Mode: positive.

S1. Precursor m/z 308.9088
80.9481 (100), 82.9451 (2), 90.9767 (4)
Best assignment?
Reads as inorganic or metal-containing ion. RT 79 s.

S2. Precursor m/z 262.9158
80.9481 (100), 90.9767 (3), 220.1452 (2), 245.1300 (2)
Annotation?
Reads as inorganic or metal-containing ion. RT 80 s.

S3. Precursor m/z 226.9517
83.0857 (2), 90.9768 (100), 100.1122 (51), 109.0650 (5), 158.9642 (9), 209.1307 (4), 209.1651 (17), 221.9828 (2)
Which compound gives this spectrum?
No confident formula. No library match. RT 81 s.

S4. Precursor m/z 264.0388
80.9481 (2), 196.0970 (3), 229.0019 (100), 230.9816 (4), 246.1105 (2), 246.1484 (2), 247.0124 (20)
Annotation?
Mass differences fit NH3 to 247.0124, H2O + NH3 to 229.0019. Candidate ion formulas, none certain: C8H11ClN3O5+ (58% of fragment height). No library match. RT 85 s.

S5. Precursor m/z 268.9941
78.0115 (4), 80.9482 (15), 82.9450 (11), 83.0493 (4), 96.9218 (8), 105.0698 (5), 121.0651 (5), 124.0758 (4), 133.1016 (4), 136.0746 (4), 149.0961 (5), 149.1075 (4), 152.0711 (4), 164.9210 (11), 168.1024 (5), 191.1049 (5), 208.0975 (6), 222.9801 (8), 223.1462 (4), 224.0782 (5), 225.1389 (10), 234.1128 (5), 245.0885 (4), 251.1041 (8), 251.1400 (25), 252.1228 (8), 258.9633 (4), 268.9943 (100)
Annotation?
No confident formula. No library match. RT 85 s.

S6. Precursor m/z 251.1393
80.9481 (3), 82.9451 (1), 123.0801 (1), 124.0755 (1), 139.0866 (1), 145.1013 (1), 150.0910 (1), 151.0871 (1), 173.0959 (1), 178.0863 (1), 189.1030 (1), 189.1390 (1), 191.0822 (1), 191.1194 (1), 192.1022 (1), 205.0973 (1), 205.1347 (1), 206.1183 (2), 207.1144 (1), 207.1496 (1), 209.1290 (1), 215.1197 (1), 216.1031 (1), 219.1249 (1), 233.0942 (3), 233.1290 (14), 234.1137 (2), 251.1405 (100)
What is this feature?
Tentatively Cladosin C (major tautomer), CC(C)=C1NC(=O)C(C(=N)C=CCC(C)O)=C1O (C13H18N2O3, [M+H]+). RT 88 s.
Chance of each structure for C13H18N2O3 [M+H]+: Cladosin C (major tautomer), CC(C)=C1NC(=O)C(C(=N)C=CCC(C)O)=C1O 64%; Jenamidine A, CC(=CC(C)O)C1=CC(=O)N2CCC(=O)CC2N1 13%; something else 23%
Peaks: 123.0801: C8H11O+; 124.0755: C7H10NO+; 139.0866: C7H11N2O+; 145.1013: C11H13+; 150.0910: C9H12NO+; 151.0871: C8H11N2O+; 173.0959: C12H13O+ loss of CH6N2O2; 178.0863: C10H12NO2+ loss of C3H7NO; 189.1030: C11H13N2O+ loss of C2H6O2; 189.1390: C12H17N2+ loss of CH2O3; 191.0822: C10H11N2O2+ loss of C3H8O; 192.1022: C11H14NO2+ loss of C2H5NO; 205.0973: C11H13N2O2+ loss of C2H6O; 205.1347: C12H17N2O+ loss of CH2O2; 206.1183: C12H16NO2+ loss of CH3NO; 207.1496: C12H19N2O+ loss of CO2; 209.1290: C11H17N2O2+ loss of C2H2O; 216.1031: C13H14NO2+ loss of H2O + NH3; 233.1290: C13H17N2O2+ loss of H2O; 234.1137: C13H16NO3+ loss of NH3; 251.1405: precursor

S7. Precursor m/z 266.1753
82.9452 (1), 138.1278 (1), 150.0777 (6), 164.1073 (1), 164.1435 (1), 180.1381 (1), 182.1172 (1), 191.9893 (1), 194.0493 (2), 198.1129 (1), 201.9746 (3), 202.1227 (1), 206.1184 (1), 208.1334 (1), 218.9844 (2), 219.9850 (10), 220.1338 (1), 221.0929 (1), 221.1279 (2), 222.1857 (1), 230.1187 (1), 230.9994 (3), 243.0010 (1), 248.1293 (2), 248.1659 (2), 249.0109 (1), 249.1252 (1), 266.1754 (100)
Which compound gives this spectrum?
Best ion formula, uncertain: C15H24NO3+. RT 89 s.

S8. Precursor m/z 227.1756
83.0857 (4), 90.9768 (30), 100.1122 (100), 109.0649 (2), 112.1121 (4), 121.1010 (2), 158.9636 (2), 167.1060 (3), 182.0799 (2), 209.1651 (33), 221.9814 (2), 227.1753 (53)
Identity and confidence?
Tentatively 1,8-diazacyclotetradecane-2,7-dione, O=C1CCCCC(=O)NCCCCCCN1 (C12H22N2O2, [M+H]+). RT 94 s.
Chance of each structure for C12H22N2O2 [M+H]+: 1,8-diazacyclotetradecane-2,7-dione, O=C1CCCCC(=O)NCCCCCCN1 63%; something else 37%
Peaks: 100.1122: C6H14N+; 112.1121: C7H14N+; 209.1651: C12H21N2O+ loss of H2O; 227.1753: precursor

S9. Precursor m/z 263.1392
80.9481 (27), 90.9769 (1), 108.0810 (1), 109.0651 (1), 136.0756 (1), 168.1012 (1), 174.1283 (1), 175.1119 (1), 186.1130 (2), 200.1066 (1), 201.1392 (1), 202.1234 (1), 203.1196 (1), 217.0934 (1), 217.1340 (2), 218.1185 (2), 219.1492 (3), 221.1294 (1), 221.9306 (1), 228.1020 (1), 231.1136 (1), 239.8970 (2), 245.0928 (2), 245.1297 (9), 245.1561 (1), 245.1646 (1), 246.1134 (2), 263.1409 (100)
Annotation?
Mass differences fit H2O to 245.1297, CO2 to 219.1492. No confident formula. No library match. RT 100 s.

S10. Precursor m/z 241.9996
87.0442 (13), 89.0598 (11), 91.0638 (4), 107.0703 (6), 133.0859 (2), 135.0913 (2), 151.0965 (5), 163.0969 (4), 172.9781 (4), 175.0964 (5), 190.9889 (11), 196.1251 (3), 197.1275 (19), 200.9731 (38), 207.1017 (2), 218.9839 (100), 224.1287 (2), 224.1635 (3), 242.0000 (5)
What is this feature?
Reads as inorganic or metal-containing ion. RT 106 s.

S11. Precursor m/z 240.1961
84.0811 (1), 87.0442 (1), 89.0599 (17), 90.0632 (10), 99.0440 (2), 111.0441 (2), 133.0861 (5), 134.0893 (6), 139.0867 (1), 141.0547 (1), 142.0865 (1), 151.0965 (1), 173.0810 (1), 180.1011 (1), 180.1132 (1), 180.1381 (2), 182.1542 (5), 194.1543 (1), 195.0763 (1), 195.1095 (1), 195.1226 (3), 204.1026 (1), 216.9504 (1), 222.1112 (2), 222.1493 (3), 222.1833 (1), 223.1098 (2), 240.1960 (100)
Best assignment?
By mass alone: 142.0865 C7H12NO2+, 111.0441 C6H7O2+, 99.0440 C5H7O2+, 89.0599 C4H9O2+. Commonly read as 89.0599 (polyethylene glycol unit), though other structures fit. No confident formula. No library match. RT 112 s.

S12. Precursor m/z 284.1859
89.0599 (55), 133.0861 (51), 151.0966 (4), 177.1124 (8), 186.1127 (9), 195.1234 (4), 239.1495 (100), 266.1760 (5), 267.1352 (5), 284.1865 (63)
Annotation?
Best ion formula, uncertain: C15H26NO4+. This ion alone may not settle the call. RT 118 s.
Peaks: 151.0966: C6H15O4+; 186.1127: C9H16NO3+ loss of C6H10O; 266.1760: C15H24NO3+ loss of H2O; 284.1865: precursor

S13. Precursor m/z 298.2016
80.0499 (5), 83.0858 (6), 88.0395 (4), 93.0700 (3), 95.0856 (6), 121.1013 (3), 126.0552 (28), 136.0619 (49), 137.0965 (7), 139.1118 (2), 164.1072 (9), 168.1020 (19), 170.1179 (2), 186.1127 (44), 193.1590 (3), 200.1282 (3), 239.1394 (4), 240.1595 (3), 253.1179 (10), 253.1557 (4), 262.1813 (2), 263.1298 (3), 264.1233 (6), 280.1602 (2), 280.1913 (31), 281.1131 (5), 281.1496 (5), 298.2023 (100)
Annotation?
Composition C16H28NO4+; not identified further. RT 122 s.
Peaks: 80.0499: C5H6N+; 83.0858: C6H11+; 88.0395: C3H6NO2+; 93.0700: C7H9+; 95.0856: C7H11+; 121.1013: C9H13+; 126.0552: C6H8NO2+; 137.0965: C9H13O+; 139.1118: C9H15O+; 164.1072: C10H14NO+; 168.1020: C9H14NO2+; 170.1179: C9H16NO2+; 186.1127: C9H16NO3+; 193.1590: C13H21O+; 200.1282: C10H18NO3+ loss of C6H10O; 240.1595: C13H22NO3+ loss of C3H6O; 262.1813: C16H24NO2+ loss of 2 H2O; 280.1913: C16H26NO3+ loss of H2O; 298.2023: precursor

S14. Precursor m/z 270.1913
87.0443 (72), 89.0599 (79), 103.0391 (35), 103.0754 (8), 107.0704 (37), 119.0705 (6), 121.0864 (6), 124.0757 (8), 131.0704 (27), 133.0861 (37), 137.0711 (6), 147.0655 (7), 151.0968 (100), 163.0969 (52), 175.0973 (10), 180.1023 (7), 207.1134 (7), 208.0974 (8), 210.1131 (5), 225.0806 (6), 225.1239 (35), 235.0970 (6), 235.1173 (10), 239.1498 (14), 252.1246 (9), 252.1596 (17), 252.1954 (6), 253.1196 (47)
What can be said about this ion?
Best ion formula, uncertain: C11H28NO6+. RT 123 s.
Peaks: 87.0443: C4H7O2+; 89.0599: C4H9O2+; 103.0391: C4H7O3+; 103.0754: C5H11O2+; 107.0704: C4H11O3+; 119.0705: C5H11O3+; 121.0864: C5H13O3+; 131.0704: C6H11O3+; 133.0861: C6H13O3+; 147.0655: C6H11O4+; 151.0968: C6H15O4+; 175.0973: C8H15O4+ loss of C3H13NO2; 239.1498: C10H23O6+ loss of CH5N

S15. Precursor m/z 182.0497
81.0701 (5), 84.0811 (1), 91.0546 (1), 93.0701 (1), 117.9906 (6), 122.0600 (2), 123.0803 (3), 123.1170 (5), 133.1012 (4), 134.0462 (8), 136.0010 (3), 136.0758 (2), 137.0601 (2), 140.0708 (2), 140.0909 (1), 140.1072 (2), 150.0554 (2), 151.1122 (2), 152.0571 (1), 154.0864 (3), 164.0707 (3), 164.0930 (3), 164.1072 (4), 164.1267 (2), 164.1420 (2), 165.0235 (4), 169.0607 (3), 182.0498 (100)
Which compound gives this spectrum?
C6H8N5S+; most likely C6H7N5S as [M+H]+. No structure assigned. RT 133 s.

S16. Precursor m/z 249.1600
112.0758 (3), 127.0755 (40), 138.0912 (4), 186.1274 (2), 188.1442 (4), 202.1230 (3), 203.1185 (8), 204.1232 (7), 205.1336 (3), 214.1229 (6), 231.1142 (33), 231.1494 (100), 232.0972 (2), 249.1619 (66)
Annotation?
C14H21N2O2+; most likely C14H20N2O2 as [M+H]+. No structure assigned. RT 134 s.
Peaks: 127.0755: C7H11O2+; 203.1185: C12H15N2O+ loss of C2H6O; 214.1229: C14H16NO+ loss of H2O + NH3; 231.1494: C14H19N2O+ loss of H2O; 249.1619: precursor

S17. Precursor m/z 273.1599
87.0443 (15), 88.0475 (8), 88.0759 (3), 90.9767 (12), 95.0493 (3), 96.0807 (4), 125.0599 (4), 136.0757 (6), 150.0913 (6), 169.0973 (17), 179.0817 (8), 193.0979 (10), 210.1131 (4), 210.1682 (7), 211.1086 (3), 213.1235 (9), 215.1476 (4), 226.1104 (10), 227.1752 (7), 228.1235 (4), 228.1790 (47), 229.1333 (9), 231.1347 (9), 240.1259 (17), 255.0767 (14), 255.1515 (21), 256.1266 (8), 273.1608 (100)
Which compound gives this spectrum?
By mass alone: 169.0973 C8H13N2O2+, 150.0913 C9H12NO+, 136.0757 C8H10NO+, 125.0599 C7H9O2+, 96.0807 C6H10N+, 95.0493 C6H7O+, 88.0759 C4H10NO+, 87.0443 C4H7O2+. No confident formula. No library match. RT 135 s.

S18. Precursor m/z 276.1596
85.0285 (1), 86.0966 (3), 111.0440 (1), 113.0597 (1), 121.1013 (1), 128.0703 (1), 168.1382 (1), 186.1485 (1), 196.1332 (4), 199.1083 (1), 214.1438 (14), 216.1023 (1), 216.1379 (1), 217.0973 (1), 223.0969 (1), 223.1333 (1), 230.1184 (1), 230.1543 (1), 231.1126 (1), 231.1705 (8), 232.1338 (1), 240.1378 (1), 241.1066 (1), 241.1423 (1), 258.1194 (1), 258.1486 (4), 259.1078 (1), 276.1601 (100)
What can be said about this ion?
Best ion formula, uncertain: C16H22NO3+. RT 136 s.

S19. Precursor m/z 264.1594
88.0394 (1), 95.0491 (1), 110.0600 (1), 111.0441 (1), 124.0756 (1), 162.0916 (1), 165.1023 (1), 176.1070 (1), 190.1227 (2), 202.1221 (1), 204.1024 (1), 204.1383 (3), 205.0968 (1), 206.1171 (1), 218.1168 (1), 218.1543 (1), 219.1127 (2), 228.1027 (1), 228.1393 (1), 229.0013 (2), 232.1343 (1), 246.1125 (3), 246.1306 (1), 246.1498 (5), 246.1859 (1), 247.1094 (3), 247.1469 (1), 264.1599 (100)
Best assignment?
C15H22NO3+; most likely C15H21NO3 as [M+H]+. No structure assigned. RT 139 s.
Peaks: 88.0394: C3H6NO2+; 95.0491: C6H7O+; 110.0600: C6H8NO+; 111.0441: C6H7O2+; 124.0756: C7H10NO+; 162.0916: C10H12NO+; 176.1070: C11H14NO+ loss of C4H8O2; 190.1227: C12H16NO+ loss of C3H6O2; 202.1221: C13H16NO+ loss of C2H6O2; 204.1024: C12H14NO2+ loss of C3H8O; 204.1383: C13H18NO+ loss of C2H4O2; 206.1171: C12H16NO2+ loss of C3H6O; 218.1543: C14H20NO+ loss of CH2O2; 228.1393: C15H18NO+ loss of 2 H2O; 232.1343: C14H18NO2+ loss of CH4O; 246.1498: C15H20NO2+ loss of H2O; 264.1599: precursor

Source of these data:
Source given for the study: Ocean Environmental Samples
MS platform: Q Exactive
Sample metadata: method: Q Exactive
Title: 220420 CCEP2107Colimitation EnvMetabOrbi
Keywords: Ocean
